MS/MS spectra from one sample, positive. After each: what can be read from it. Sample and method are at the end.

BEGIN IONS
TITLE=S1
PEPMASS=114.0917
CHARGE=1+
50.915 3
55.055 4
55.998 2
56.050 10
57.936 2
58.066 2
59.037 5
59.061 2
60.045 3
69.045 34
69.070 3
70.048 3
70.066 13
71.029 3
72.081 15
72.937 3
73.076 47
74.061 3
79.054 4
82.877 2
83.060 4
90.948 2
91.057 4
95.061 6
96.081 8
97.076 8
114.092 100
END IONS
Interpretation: Likely formula C6H11NO ([M+H]+, ion C6H12NO+). Elutes at 7.1 min.

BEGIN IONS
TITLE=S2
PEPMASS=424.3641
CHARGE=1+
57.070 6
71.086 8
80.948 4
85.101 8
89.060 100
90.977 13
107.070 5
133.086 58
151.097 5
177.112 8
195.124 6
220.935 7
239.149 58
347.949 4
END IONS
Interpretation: [M+NH4]+ of C22H46O6; probably Laureth-5, CCCCCCCCCCCCOCCOCCOCCOCCOCCO or a near isomer. Likely class: Organooxygen compounds. Elutes at 7.1 min.
Possible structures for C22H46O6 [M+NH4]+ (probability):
- Laureth-5, CCCCCCCCCCCCOCCOCCOCCOCCOCCO: 48%
- CCCCCCCCCCC(C)OCCOCCOCCOCCOCCO: 17%
- CCCCCCCCCC(CC)OCCOCCOCCOCCOCCO: 9%
- CCCCCCCC(CCCC)OCCOCCOCCOCCOCCO: 4%
- other: 22%
Annotated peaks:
- 57.070 C4H9+
- 71.086 C5H11+
- 85.101 C6H13+
- 107.070 C4H11O3+
- 151.097 C6H15O4+
- 195.124 C8H19O5+
- 239.149 C10H23O6+

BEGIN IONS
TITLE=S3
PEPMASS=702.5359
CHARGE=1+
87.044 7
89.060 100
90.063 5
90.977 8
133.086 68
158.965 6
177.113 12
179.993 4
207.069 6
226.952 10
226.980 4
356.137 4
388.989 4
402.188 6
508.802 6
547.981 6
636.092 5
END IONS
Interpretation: Tentatively CCCCCCCCCCCCCOCCOCCOCCOCCOCCOCCOCCOCCOCCOCCOCCO or a related isomer (C35H72O12, [M+NH4]+). Likely class: Organooxygen compounds. Elutes at 7.1 min.
Possible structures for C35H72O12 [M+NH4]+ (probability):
- CCCCCCCCCCCCCOCCOCCOCCOCCOCCOCCOCCOCCOCCOCCOCCO: 58%
- other: 42%
Annotated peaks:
- 87.044 C4H7O2+
- 89.060 C4H9O2+
- 133.086 C6H13O3+
- 177.113 C8H17O4+

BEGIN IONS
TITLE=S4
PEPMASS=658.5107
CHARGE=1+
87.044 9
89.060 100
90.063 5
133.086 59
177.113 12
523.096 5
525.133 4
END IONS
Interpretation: Likely formula C33H68O11 ([M+NH4]+, ion C33H72NO11+). Likely class: Organooxygen compounds. Elutes at 7.2 min.
Possible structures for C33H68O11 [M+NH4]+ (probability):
- C13-Alcohol-10-ethoxylate, CCCCCCCCCCCCCOCCOCCOCCOCCOCCOCCOCCOCCOCCOCCO: 23%
- CCCCCCCCCCCC(C)OCCOCCOCCOCCOCCOCCOCCOCCOCCOCCO: 20%
- CC(C)CCCCCCCCCCOCCOCCOCCOCCOCCOCCOCCOCCOCCOCCO: 5%
- other: 52%
Annotated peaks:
- 87.044 C4H7O2+
- 89.060 C4H9O2+
- 133.086 C6H13O3+
- 177.113 C8H17O4+

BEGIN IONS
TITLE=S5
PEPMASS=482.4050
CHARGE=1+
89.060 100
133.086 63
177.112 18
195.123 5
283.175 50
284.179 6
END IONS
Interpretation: Likely formula C25H52O7 ([M+NH4]+, ion C25H56NO7+). Elutes at 7.2 min.
Possible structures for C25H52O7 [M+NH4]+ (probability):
- CCCCCCCCCCCCCOCCOCCOCCOCCOCCOCCO: 27%
- CCCCCCCCCCCC(C)OCCOCCOCCOCCOCCOCCO (in silico): 8%
- other: 65%
Annotated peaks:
- 195.123 C8H19O5+
- 283.175 C12H27O7+

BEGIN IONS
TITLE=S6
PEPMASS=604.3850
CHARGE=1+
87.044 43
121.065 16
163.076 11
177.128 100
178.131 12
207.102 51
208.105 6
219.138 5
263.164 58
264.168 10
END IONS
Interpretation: Likely Cc1cc(CCC(=O)OCCOCCOCCOC(=O)CCc2cc(C)c(O)c(C(C)(C)C)c2)cc(C(C)(C)C)c1O (C34H50O8, [M+NH4]+). Likely class: Benzene and substituted derivatives. Elutes at 7.2 min.
Possible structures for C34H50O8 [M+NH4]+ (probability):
- Cc1cc(CCC(=O)OCCOCCOCCOC(=O)CCc2cc(C)c(O)c(C(C)(C)C)c2)cc(C(C)(C)C)c1O: 85%
- other: 15%
Annotated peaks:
- 87.044 C4H7O2+
- 121.065 C8H9O+
- 163.076 C10H11O2+
- 177.128 C12H17O+ from *Cc1cc(C)c(O)c(C(C)(C)C)c1
- 207.102 C12H15O3+
- 219.138 C14H19O2+ from *C(=O)CCc1cc(C)c(O)c(C(C)(C)C)c1
- 263.164 C16H23O3+ from *CCOC(=O)CCc1cc(C)c(O)c(C(C)(C)C)c1

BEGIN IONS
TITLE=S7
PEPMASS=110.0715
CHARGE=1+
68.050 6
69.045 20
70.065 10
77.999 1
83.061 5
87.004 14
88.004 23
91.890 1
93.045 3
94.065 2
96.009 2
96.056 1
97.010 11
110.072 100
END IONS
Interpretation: Ion formula C5H8N3+; adduct and structure open. This scan alone may not settle the call. Elutes at 7.2 min.

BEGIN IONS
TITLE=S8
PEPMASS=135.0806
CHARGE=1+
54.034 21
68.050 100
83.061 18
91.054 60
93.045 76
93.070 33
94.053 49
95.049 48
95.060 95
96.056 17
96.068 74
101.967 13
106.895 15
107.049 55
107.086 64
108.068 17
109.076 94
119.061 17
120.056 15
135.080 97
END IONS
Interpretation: Ion formula C9H11O+; adduct and structure open. This scan alone may not settle the call. Elutes at 7.2 min.

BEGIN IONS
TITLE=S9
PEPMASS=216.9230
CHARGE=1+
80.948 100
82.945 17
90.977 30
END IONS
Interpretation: Probably not a sample metabolite as such: salt cluster ion, C2O2ClF3Na3+. Elutes at 7.3 min.

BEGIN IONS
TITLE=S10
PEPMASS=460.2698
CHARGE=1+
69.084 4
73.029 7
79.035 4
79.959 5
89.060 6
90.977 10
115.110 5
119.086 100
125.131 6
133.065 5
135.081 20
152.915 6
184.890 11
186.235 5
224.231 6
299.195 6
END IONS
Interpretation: Small ions: 135.081 C9H11O+, 119.086 C9H11+, 89.060 C4H9O2+, 73.029 C3H5O2+. Formula candidates: C26H38NO6+ (45% of fragment height). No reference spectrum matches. Elutes at 7.3 min.

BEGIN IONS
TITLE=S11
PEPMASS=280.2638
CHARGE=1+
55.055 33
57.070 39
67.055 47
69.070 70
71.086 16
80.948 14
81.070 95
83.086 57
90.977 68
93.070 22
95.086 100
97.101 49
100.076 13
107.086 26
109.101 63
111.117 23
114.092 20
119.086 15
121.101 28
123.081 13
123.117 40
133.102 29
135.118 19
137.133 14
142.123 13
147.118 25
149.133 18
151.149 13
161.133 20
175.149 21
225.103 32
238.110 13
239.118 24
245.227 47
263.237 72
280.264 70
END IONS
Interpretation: Tentatively the lipid FA 18:2 amide (C18H33NO, [M+H]+). Elutes at 7.3 min.
Annotated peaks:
- 55.055 C4H7+
- 57.070 C4H9+
- 67.055 C5H7+
- 69.070 C5H9+
- 71.086 C5H11+
- 81.070 C6H9+
- 83.086 C6H11+
- 93.070 C7H9+
- 95.086 C7H11+
- 97.101 C7H13+
- 100.076 C5H10NO+
- 107.086 C8H11+
- 109.101 C8H13+
- 111.117 C8H15+
- 114.092 C6H12NO+
- 119.086 C9H11+
- 121.101 C9H13+
- 123.081 C8H11O+
- 123.117 C9H15+
- 133.102 C10H13+
- 135.118 C10H15+
- 137.133 C10H17+
- 142.123 C8H16NO+
- 147.118 C11H15+
- 149.133 C11H17+
- 151.149 C11H19+
- 245.227 C18H29+
- 263.237 C18H31O+
- 280.264 C18H34NO+ (precursor)

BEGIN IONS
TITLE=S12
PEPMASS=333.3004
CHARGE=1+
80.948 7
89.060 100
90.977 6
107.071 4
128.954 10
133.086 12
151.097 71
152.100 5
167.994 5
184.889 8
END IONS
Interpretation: [M+H]+ of C19H40O4; probably 2-[2-(2-tridecoxyethoxy)ethoxy]ethanol, CCCCCCCCCCCCCOCCOCCOCCO or a near isomer. Elutes at 7.3 min.
Possible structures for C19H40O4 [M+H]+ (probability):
- 2-[2-(2-tridecoxyethoxy)ethoxy]ethanol, CCCCCCCCCCCCCOCCOCCOCCO: 70%
- other: 30%
Annotated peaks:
- 107.071 C4H11O3+
- 151.097 C6H15O4+

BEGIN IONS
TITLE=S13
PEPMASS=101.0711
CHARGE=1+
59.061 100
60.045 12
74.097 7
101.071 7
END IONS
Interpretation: Likely formula C4H8N2O ([M+H]+, ion C4H9N2O+). Likely class: Carboxylic acids and derivatives. Elutes at 7.3 min.
Possible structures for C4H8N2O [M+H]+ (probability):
- N-(1-aminoethylidene)acetamide, CC(=O)N=C(C)N: 20%
- N-(methyliminomethyl)acetamide, CN=CNC(C)=O: 5%
- other: 75%
Annotated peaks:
- 59.061 C2H7N2+
- 60.045 C2H6NO+
- 101.071 C4H9N2O+ (precursor)

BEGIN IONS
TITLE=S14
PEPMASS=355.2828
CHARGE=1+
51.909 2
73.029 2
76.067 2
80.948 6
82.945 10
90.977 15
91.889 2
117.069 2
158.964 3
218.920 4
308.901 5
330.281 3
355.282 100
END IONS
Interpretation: Ion formula C19H40NaO4+; adduct and structure open. This ion alone may not settle the call. Elutes at 7.3 min.

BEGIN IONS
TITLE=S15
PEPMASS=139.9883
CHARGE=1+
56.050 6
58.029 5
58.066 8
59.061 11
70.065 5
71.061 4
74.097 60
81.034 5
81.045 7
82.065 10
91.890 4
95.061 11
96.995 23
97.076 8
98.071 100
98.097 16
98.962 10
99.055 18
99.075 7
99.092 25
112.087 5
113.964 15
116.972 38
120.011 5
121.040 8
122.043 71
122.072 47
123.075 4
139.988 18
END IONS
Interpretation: No confident formula. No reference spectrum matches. Elutes at 7.3 min.

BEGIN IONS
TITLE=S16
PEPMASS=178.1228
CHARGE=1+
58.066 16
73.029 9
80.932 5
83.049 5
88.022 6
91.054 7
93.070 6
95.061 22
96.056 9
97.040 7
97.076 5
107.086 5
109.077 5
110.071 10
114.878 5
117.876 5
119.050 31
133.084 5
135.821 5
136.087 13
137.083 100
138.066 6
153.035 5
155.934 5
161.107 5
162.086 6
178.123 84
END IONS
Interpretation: Ion formula probably C11H16NO+. Elutes at 7.3 min.

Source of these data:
Organism: Rattus norvegicus
Acquired on: Q Exactive
Sample: sex: female
Dataset: Nicotine Feeding Response Metabolomics
Accession: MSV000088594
